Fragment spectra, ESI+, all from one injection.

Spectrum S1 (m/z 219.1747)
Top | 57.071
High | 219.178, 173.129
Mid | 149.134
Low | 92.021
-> Likely formula C15H22O ([M+H]+, ion C15H23O+). (p = 0.79). Retention 116.9 min.
Peak formulas, by exact mass: 57.071: C4H9+ (loss of C11H14O)

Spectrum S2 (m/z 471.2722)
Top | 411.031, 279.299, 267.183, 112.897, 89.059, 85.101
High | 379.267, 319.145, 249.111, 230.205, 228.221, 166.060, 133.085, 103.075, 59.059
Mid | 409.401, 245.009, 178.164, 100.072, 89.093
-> Small ions: 89.059 C4H9O2+, 85.101 C6H13+, 59.059 C2H7N2+. Retention 117.8 min.

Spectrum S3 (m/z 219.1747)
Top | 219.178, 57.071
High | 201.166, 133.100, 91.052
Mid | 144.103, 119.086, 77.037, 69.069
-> Small ions: 119.086 C9H11+, 69.069 C5H9+, 57.071 C4H9+. Retention 118.5 min.

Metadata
Organism or sample type: Homo sapiens
Instrument: 6545 Q-TOF LC/MS
Study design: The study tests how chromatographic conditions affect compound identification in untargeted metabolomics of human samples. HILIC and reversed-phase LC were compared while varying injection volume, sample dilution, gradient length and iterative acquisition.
Dose: 10 uL injection
Data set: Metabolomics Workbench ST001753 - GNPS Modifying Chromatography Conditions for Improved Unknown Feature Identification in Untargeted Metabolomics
